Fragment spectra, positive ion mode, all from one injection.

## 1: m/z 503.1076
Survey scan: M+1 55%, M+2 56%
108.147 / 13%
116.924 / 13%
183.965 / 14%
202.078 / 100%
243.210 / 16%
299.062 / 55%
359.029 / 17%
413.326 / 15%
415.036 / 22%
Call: Likely siloxane background ion. Elutes at 23.3 min. CE 23.

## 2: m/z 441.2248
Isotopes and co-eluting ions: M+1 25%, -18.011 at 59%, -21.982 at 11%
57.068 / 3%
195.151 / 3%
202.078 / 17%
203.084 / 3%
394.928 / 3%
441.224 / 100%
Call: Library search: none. Ranked ion formulas (unconfirmed): C19H38O9P+, score 0.20. Elutes at 23.3 min. CE 23.

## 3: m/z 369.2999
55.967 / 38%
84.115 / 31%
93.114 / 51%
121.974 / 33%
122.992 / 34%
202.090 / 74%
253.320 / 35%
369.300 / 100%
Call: Ion formula probably C22H41O4+. This scan alone may not settle the call. Much of the strong signal is not assigned to this ion. The spectrum may be mixed. Elutes at 23.4 min. CE 23.

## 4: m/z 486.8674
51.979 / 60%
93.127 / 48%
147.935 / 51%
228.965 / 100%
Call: Likely inorganic or metal-containing ion. Elutes at 23.4 min. CE 23.

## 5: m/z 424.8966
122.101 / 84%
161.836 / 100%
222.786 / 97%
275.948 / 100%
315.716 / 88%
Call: Likely inorganic or metal-containing ion. The spectrum may be mixed. Elutes at 23.4 min. CE 23.

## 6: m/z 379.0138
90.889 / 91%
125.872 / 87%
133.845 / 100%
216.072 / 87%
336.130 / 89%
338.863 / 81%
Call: Likely inorganic or metal-containing ion. Elutes at 23.7 min. CE 23.

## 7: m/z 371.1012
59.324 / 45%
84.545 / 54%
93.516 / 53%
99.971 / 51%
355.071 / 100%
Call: Likely siloxane background ion. This scan alone may not settle the call. Elutes at 23.7 min. CE 23.

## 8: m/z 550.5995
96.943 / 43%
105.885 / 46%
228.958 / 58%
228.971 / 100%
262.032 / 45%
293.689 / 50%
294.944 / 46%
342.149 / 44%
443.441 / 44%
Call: Likely inorganic or metal-containing ion. Elutes at 23.8 min. CE 23.

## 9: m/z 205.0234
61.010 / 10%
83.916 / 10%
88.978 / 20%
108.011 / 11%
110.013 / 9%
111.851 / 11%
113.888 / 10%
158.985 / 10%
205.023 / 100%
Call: Likely inorganic or metal-containing ion. The spectrum may be mixed. Elutes at 23.8 min. CE 23.

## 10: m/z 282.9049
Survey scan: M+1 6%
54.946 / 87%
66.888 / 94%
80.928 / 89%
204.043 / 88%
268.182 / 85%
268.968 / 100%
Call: Likely inorganic or metal-containing ion. Elutes at 24.0 min. CE 23.

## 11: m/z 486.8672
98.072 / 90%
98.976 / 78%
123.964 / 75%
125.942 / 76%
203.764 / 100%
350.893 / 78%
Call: Likely inorganic or metal-containing ion. Elutes at 24.1 min. CE 23.

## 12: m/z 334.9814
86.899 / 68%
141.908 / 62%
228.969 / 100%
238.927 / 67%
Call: Likely inorganic or metal-containing ion. Elutes at 24.4 min. CE 23.

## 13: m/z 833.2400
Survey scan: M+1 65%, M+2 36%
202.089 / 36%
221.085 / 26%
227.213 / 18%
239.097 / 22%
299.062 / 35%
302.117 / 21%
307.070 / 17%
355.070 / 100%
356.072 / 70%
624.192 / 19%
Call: Likely siloxane background ion. Elutes at 24.4 min. CE 23.

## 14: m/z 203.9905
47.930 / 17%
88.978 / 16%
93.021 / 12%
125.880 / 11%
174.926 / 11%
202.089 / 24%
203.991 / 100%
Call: Likely inorganic or metal-containing ion. Elutes at 24.8 min. CE 23.

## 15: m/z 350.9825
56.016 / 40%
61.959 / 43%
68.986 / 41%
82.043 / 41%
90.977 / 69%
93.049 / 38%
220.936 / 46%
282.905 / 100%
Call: Likely inorganic or metal-containing ion. Elutes at 24.8 min. CE 23.

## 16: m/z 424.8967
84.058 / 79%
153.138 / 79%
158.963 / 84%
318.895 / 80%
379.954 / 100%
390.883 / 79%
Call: Likely inorganic or metal-containing ion. Elutes at 25.0 min. CE 23.

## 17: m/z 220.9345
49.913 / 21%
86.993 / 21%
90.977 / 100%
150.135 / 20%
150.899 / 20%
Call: Likely inorganic or metal-containing ion. The spectrum may be mixed. Elutes at 25.0 min. CE 23.

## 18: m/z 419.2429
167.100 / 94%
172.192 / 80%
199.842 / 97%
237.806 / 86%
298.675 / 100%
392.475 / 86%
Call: Ion formula probably C24H35O6+. This ion alone may not settle the call. Much of the strong signal is not assigned to this ion. The spectrum may be mixed. Elutes at 25.2 min. CE 23.

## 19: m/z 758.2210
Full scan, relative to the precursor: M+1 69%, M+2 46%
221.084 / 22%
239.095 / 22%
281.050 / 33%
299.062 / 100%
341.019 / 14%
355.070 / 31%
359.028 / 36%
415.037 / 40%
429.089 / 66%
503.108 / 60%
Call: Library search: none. No confident formula. Elutes at 25.3 min. CE 23.

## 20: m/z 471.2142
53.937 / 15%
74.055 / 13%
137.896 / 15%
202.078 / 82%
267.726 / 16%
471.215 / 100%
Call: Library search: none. No confident formula. Elutes at 25.4 min. CE 23.

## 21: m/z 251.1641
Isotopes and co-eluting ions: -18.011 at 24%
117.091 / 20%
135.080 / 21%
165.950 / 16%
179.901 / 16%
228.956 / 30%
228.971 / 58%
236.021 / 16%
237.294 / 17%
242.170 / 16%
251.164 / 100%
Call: Ion formula probably C15H23O3+. This scan alone may not settle the call. Elutes at 25.6 min. CE 23.

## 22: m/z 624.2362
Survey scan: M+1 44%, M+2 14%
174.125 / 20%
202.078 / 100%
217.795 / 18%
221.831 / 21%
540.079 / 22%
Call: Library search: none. Ranked ion formulas (unconfirmed): C33H39NO9P+, score 0.11. Elutes at 25.6 min. CE 23.

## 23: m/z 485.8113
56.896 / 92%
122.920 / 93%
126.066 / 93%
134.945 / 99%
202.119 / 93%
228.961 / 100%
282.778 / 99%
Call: Likely inorganic or metal-containing ion. Elutes at 25.7 min. CE 23.

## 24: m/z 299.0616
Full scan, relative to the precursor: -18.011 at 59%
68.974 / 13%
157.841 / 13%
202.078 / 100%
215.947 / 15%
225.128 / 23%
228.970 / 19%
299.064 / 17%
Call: Ion formula probably C9H15O11+. May be an in-source fragment. Much of the strong signal is not assigned to this ion. Elutes at 25.9 min. CE 23.

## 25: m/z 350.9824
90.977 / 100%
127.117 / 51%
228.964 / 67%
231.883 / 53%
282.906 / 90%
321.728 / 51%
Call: Likely inorganic or metal-containing ion. The spectrum may be mixed. Elutes at 26.0 min. CE 23.

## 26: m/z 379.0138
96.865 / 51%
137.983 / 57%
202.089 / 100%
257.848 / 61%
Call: Likely inorganic or metal-containing ion. Elutes at 26.0 min. CE 23.

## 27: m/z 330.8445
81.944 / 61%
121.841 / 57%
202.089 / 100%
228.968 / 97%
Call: Likely inorganic or metal-containing ion. Elutes at 26.0 min. CE 23.

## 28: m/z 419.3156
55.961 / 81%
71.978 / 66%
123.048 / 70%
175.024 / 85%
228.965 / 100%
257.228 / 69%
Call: Ion formula probably C26H43O4+. This scan alone may not settle the call. Much of the strong signal is not assigned to this ion. The spectrum may be mixed. Elutes at 26.1 min. CE 23.

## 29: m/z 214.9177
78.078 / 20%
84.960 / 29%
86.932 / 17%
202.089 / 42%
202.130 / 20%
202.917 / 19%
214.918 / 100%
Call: Ion formula probably C5HClNaO4S+. This scan alone may not settle the call. Elutes at 26.3 min. CE 23.

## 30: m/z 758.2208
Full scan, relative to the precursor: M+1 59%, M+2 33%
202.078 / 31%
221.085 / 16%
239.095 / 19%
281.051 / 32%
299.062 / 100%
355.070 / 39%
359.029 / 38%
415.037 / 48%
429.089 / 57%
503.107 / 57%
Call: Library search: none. No confident formula. Elutes at 26.4 min. CE 23.

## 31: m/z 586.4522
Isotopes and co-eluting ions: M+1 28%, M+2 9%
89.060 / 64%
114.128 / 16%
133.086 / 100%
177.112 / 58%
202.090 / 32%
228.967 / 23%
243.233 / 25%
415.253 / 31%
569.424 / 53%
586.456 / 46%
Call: Fragment formulas: 569.424 C29H61O10+, 415.253 C18H39O10+, 177.112 C8H17O4+, 133.086 C6H13O3+, 89.060 C4H9O2+. Tentatively CCCCCCCCCCCOCCOCCOCCOCCOCCOCCOCCOCCOCCO or a related isomer (C29H60O10, [M+NH4]+). Class: Organooxygen compounds. Elutes at 26.7 min. CE 23.
Ranked candidates for C29H60O10 [M+NH4]+: CCCCCCCCCCCOCCOCCOCCOCCOCCOCCOCCOCCOCCO, p=0.51; none of these, p=0.49

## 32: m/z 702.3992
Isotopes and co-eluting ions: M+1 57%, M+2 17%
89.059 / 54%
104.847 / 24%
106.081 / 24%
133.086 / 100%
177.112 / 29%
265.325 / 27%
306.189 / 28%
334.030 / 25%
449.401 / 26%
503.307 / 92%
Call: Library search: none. No confident formula. Elutes at 26.7 min. CE 23.

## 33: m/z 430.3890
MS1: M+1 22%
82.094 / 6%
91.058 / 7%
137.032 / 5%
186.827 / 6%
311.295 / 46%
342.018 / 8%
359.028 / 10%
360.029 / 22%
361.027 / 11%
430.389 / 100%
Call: Ion formula probably C25H52NO4+. Elutes at 26.8 min. CE 23.

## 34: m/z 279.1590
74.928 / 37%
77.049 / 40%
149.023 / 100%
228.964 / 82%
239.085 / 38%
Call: C16H23O4+; most likely C16H22O4 as [M+H]+. No structure assigned. The spectrum may be mixed. Elutes at 27.0 min. CE 23.

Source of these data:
Organism: Homo sapiens
MS platform: Thermo Orbitrap Exploris 240
This injection: time: 24 hours post infection; material: cultured fibroblast cells; strain: HFF-hTERT fibroblasts; treatment: HCMV infection (TB40/E-GFP); sample source: Primary human fibroblast cells (HFF)
Title: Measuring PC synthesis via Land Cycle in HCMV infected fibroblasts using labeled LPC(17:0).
